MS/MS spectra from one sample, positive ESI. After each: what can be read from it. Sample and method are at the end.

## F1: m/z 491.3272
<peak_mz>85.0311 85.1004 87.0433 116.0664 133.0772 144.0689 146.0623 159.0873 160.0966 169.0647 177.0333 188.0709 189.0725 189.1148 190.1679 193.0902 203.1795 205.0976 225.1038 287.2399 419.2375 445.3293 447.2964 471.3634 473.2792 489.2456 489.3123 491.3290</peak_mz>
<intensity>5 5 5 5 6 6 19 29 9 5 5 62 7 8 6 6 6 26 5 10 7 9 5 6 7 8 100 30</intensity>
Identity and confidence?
Composition C31H43N2O3+; not identified further. tR 419 s.

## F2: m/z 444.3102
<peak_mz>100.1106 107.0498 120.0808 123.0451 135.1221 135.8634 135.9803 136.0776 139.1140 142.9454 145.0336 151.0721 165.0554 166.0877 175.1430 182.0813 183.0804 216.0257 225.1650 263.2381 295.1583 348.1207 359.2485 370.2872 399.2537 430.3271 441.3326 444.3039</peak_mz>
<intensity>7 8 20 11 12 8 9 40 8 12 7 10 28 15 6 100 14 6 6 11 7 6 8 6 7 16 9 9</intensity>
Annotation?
C27H42NO4+; most likely C27H41NO4 as [M+H]+. No structure assigned. Confidence 0.89. tR 388 s.
Fragment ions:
- 107.0498 = C7H7O+
- 120.0808 = C8H10N+
- 123.0451 = C7H7O2+
- 165.0554 = C9H9O3+
- 166.0877 = C9H12NO2+
- 182.0813 = C9H12NO3+
- 183.0804 = C13H11O+
- 225.1650 = C17H21+
- 263.2381 = C18H31O+
- 399.2537 = C25H35O4+

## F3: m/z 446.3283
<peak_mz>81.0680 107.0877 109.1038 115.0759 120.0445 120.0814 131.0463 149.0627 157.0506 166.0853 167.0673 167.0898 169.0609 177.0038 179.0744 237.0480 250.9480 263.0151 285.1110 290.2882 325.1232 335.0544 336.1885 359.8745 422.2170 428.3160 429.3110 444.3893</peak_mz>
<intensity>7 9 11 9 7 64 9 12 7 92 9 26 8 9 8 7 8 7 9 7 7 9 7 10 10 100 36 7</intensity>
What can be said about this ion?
Composition C27H44NO4+; not identified further. tR 370 s.

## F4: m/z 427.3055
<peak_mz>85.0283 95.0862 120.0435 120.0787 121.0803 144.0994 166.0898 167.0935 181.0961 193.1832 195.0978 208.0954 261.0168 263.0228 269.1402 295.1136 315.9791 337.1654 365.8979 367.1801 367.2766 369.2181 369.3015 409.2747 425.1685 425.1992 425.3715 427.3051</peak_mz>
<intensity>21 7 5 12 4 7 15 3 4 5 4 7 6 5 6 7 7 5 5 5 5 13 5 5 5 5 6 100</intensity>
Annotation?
Fragments with one fitting formula: 95.0862 C7H11+, 85.0283 C4H5O2+. No confident formula. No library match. tR 437 s.

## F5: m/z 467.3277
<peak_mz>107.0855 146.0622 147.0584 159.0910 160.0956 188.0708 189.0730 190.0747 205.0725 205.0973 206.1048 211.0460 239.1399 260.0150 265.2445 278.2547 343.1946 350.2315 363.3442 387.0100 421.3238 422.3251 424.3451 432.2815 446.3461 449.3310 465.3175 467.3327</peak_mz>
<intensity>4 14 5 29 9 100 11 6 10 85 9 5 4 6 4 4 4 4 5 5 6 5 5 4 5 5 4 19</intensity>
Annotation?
Tentatively the lipid FA 18:2 amide of tryptophan (C29H42N2O3, [M+H]+). Confidence 0.64. tR 418 s.
Fragment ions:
- 188.0708 = C11H10NO2+
- 205.0725 = C11H11NO3+•
- 205.0973 = C11H13N2O2+
- 421.3238 = C28H41N2O+
- 467.3327 = C29H43N2O3+ precursor

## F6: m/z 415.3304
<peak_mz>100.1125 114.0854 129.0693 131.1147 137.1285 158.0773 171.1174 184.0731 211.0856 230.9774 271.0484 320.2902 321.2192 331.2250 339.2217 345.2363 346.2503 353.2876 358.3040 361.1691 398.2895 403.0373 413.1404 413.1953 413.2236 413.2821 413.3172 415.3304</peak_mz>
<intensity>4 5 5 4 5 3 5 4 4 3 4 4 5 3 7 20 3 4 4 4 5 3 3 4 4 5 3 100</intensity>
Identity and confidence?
Fragments with one fitting formula: 171.1174 C13H15+, 100.1125 C6H14N+. No confident formula. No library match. tR 385 s.

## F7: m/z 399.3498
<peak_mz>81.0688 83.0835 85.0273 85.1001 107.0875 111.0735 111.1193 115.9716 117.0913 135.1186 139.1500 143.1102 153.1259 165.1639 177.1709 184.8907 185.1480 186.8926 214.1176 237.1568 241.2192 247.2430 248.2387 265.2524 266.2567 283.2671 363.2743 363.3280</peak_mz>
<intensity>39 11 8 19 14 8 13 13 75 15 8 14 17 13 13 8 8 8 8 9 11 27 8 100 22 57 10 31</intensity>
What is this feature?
Best ion formula, uncertain: C24H47O4+. A better scan would help confirm this. tR 489 s.

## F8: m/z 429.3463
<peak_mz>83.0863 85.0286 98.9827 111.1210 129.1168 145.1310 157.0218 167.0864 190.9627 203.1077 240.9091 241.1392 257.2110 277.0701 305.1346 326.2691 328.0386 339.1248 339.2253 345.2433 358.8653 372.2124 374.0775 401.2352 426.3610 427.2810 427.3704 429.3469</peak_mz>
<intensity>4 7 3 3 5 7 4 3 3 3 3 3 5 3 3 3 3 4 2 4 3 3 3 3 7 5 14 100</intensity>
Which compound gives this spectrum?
Composition C25H46N2NaO2+; not identified further. Another ion of the same compound would help confirm this. tR 393 s.

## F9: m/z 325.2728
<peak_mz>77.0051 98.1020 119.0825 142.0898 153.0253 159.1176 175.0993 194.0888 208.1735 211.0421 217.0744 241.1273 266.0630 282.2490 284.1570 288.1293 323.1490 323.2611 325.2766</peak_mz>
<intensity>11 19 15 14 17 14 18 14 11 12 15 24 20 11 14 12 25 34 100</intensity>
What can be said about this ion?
Best ion formula, uncertain: C20H37O3+. A better scan would help confirm this. tR 435 s.

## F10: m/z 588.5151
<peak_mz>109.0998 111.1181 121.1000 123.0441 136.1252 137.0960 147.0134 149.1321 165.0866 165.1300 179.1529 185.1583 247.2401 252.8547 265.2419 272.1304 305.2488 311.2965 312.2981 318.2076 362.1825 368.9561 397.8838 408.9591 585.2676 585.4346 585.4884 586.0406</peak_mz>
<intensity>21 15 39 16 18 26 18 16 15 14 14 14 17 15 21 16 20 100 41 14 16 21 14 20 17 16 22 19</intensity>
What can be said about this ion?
Fragments with one fitting formula: 149.1321 C11H17+, 111.1181 C8H15+. No confident formula. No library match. tR 572 s.

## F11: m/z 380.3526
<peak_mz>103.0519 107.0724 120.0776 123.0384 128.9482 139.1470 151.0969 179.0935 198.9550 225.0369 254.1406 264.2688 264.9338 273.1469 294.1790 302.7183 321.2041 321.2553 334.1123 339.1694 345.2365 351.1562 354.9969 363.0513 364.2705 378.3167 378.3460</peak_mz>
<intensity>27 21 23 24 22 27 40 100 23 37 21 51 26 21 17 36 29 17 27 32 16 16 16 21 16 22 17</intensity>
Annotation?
Best ion formula, uncertain: C24H46NO2+. A better scan would help confirm this. tR 433 s.

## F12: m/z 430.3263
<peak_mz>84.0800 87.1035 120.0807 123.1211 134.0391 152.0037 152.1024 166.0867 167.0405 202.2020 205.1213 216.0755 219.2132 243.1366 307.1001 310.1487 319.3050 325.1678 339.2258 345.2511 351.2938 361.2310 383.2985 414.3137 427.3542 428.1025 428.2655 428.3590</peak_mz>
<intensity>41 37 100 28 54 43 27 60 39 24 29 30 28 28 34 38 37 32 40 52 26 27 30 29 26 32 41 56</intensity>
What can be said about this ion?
Fragments with one fitting formula: 120.0807 C8H10N+, 84.0800 C5H10N+. No confident formula. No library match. tR 390 s.

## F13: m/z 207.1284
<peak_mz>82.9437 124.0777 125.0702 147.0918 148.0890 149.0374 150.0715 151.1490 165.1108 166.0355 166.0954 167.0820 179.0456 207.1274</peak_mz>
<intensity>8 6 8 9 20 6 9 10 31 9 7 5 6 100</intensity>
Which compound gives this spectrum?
No confident formula. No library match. tR 543 s.

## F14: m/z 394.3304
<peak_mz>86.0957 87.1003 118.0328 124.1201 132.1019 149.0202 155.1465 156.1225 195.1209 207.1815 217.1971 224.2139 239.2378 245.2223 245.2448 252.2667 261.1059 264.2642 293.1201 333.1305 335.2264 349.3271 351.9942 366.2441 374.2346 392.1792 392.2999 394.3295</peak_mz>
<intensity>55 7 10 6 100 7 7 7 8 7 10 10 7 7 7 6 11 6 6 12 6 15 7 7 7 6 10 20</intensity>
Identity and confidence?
Tentatively the lipid FA 18:2 amide of leucine (C24H43NO3, [M+H]+). Confidence 0.56. tR 432 s.
Fragment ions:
- 86.0957 = C5H12N+
- 132.1019 = C6H14NO2+
- 239.2378 = C16H31O+
- 394.3295 = C24H44NO3+ precursor

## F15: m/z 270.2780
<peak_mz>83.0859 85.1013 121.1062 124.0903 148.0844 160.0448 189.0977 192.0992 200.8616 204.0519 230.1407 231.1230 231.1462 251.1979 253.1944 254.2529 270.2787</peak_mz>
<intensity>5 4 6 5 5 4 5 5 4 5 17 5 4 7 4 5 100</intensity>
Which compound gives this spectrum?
Best ion formula, uncertain: C17H36NO+. The call may need more than this one scan. tR 512 s.

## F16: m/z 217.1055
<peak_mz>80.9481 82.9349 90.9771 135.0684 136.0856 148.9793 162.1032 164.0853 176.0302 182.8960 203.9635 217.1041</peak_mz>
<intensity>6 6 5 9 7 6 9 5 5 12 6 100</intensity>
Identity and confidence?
Reads as inorganic or metal-containing ion. A better scan would help confirm this. Confidence 0.73. tR 493 s.

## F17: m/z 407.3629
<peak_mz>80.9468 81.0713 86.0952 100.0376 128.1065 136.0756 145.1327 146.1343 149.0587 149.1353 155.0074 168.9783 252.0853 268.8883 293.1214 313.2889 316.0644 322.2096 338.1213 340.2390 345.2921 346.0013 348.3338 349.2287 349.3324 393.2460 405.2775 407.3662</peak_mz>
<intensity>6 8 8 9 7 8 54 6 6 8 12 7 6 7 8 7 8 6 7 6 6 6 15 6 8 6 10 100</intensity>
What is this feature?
Best ion formula, uncertain: C25H47N2O2+. tR 393 s.

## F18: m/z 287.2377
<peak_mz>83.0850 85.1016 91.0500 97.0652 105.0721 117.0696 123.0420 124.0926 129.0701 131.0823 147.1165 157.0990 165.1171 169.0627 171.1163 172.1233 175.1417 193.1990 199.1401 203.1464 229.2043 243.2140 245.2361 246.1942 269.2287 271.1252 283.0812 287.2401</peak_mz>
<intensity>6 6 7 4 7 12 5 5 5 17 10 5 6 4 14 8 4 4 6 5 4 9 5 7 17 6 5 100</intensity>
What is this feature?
Fragments with one fitting formula: 147.1165 C11H15+, 129.0701 C10H9+, 117.0696 C9H9+, 97.0652 C6H9O+, 85.1016 C6H13+, 83.0850 C6H11+. No confident formula. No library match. tR 427 s.

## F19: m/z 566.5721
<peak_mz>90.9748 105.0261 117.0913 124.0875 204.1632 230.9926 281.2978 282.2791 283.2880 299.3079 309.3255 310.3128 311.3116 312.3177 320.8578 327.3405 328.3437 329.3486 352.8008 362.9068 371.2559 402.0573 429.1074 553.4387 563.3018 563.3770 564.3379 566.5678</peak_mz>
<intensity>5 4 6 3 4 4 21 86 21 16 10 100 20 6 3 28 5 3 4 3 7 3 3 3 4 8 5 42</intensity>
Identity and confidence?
Tentatively N-[2-(hexadecanoylamino)ethyl]octadecanamide, CCCCCCCCCCCCCCCCCC(=O)NCCNC(=O)CCCCCCCCCCCCCCC or a related isomer (C36H72N2O2, [M+H]+). What was isolated is the M+1 isotope of that ion. Confidence 0.68. tR 531 s.

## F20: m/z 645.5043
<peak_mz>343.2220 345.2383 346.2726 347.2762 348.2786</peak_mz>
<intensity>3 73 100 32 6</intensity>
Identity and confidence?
Candidate ion formulas, none certain: C35H69N2O8+ 0.15. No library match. tR 383 s.

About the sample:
Sample origin: Homo sapiens
Instrument: impact
Time: day 0
Method: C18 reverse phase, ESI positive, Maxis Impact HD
Material: feces
Extract: ethanol-water (9:1)
Clinical group: healthy
Title: Malawi Legume Study
Accession: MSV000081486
